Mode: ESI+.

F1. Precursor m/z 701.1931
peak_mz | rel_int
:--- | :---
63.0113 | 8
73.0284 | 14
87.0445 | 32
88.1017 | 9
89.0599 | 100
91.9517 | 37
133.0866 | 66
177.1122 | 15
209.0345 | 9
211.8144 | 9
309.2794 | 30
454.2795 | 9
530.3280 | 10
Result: Small ions: 89.0599 C4H9O2+, 87.0445 C4H7O2+, 73.0284 C3H5O2+. No formula scored well. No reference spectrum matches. The spectrum may be mixed. Elutes at 172 s. CE 27.5.

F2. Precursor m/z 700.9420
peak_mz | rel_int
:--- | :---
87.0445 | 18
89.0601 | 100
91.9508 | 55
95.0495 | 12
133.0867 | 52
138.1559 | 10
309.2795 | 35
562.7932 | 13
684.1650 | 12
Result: Small ions: 89.0601 C4H9O2+, 87.0445 C4H7O2+. No formula scored well. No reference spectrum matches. The spectrum may be mixed. Elutes at 172 s. CE 27.5.

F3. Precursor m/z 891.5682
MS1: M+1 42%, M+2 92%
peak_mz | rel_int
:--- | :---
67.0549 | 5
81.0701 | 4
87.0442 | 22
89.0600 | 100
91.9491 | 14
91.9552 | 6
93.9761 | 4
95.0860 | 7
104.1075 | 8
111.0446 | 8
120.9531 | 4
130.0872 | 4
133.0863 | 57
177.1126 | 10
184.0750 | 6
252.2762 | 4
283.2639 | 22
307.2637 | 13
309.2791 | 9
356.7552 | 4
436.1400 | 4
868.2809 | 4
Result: Small ions: 104.1075 C5H14NO+, 95.0860 C7H11+, 89.0600 C4H9O2+, 87.0442 C4H7O2+. No formula scored well. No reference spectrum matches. Elutes at 172 s. CE 27.5.

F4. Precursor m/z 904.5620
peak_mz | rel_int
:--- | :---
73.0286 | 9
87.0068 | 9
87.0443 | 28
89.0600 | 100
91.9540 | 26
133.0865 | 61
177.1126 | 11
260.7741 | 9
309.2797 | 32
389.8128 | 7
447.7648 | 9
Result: Small ions: 89.0600 C4H9O2+, 87.0443 C4H7O2+, 87.0068 C3H3O3+, 73.0286 C3H5O2+. No formula scored well. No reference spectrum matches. The spectrum may be mixed. Elutes at 172 s. CE 27.5.

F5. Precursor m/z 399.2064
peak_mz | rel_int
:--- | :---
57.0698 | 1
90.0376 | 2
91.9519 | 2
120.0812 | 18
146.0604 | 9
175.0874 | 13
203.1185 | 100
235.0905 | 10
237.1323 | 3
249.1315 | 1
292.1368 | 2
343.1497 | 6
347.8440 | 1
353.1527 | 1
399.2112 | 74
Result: Small ions: 120.0812 C8H10N+. Candidate ion formulas, none certain: C18H31N4O4S+ 0.13. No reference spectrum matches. Elutes at 173 s. CE 27.5.

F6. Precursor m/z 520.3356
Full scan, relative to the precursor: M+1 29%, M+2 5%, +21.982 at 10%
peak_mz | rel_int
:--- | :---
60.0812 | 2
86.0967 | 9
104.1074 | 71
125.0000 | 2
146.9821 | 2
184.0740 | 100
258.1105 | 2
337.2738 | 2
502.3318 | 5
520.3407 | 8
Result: Tentatively the lipid LPC 18:2 (C26H50NO7P, [M+H]+). Elutes at 174 s. CE 27.5.
Annotated peaks: m/z 520.3407 C26H51NO7P+ precursor | m/z 502.3318 C26H49NO6P+ | m/z 184.0740 C5H15NO4P+ | m/z 104.1074 C5H14NO+ | m/z 86.0967 C5H12N+

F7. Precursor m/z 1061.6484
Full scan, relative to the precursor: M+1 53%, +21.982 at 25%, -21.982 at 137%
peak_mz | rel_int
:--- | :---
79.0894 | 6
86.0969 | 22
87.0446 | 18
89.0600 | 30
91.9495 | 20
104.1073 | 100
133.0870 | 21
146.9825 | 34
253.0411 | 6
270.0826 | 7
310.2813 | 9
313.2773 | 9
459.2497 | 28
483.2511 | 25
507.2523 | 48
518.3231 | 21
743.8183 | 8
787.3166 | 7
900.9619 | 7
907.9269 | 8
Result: Likely the lipid LPC 18:2 (C26H50NO7P, [2M+Na]+). This ion alone may not settle the call. Elutes at 175 s. CE 27.5.
Annotated peaks: m/z 146.9825 C2H5NaO4P+ | m/z 104.1073 C5H14NO+ | m/z 87.0446 C4H7O2+ | m/z 86.0969 C5H12N+

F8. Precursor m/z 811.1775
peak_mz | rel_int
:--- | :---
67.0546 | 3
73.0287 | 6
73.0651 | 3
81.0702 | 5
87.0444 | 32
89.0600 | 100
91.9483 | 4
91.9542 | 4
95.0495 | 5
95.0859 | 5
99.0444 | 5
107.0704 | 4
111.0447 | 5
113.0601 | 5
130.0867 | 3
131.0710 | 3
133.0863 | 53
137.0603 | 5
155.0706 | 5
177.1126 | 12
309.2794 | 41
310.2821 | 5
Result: Small ions: 95.0859 C7H11+, 89.0600 C4H9O2+, 87.0444 C4H7O2+, 73.0287 C3H5O2+. No formula scored well. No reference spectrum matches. The spectrum may be mixed. Elutes at 175 s. CE 27.5.

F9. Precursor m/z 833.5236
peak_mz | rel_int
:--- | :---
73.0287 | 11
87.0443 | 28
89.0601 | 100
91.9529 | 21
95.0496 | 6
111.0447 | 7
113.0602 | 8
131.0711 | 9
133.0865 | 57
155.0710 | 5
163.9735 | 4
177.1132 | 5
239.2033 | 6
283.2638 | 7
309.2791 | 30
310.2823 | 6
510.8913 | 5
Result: Small ions: 89.0601 C4H9O2+, 87.0443 C4H7O2+, 73.0287 C3H5O2+. No formula scored well. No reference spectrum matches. Elutes at 175 s. CE 27.5.

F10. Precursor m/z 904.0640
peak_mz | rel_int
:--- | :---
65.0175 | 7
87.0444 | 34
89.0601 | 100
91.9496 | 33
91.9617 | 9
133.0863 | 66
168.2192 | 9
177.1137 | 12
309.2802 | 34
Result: Small ions: 89.0601 C4H9O2+, 87.0444 C4H7O2+. No formula scored well. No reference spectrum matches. The spectrum may be mixed. Elutes at 175 s. CE 27.5.

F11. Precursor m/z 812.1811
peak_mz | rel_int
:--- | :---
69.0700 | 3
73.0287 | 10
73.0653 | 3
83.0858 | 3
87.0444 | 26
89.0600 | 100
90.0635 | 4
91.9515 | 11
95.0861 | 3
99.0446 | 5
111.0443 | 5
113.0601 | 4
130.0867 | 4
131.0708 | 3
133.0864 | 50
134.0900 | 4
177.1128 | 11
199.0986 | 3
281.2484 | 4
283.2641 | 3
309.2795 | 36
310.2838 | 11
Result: Small ions: 89.0600 C4H9O2+, 87.0444 C4H7O2+, 73.0287 C3H5O2+. No formula scored well. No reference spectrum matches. The spectrum may be mixed. Elutes at 175 s. CE 27.5.

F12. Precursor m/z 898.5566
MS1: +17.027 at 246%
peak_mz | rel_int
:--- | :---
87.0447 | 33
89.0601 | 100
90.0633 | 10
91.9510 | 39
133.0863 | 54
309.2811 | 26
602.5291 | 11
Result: Small ions: 89.0601 C4H9O2+, 87.0447 C4H7O2+. No formula scored well. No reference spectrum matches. Elutes at 175 s. CE 27.5.

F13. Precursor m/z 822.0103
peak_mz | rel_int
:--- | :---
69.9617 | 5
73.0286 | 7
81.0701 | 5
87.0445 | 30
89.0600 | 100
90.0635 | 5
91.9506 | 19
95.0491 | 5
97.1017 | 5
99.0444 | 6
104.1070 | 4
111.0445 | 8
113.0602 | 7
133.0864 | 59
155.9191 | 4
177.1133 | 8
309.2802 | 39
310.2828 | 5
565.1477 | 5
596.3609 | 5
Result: Small ions: 89.0600 C4H9O2+, 87.0445 C4H7O2+, 73.0286 C3H5O2+. No formula scored well. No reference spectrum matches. The spectrum may be mixed. Elutes at 175 s. CE 27.5.

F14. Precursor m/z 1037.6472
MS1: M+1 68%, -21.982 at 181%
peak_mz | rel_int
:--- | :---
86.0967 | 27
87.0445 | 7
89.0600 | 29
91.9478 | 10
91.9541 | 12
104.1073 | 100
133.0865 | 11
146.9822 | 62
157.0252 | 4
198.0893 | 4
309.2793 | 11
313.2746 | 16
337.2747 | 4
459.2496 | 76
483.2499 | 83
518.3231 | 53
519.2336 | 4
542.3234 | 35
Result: Small ions: 104.1073 C5H14NO+, 89.0600 C4H9O2+, 87.0445 C4H7O2+, 86.0967 C5H12N+. No formula scored well. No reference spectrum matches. Elutes at 177 s. CE 27.5.

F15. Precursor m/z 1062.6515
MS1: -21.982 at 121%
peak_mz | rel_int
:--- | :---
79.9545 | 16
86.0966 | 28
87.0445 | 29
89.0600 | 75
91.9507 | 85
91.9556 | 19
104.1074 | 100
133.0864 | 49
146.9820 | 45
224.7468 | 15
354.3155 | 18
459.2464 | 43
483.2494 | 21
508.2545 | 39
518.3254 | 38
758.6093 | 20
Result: Ion formula probably C52H100N2NaO14P2+. The selected precursor is its M+1 isotope peak. Elutes at 177 s. CE 27.5.

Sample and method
MS platform: Thermo Q Exactive Orbitrap
Run details: run type: pooled QC; chromatography: Reversed phase; Thermo Acclaim C30 (150 x 2.1mm,3um); material: Blood (plasma)
Dataset: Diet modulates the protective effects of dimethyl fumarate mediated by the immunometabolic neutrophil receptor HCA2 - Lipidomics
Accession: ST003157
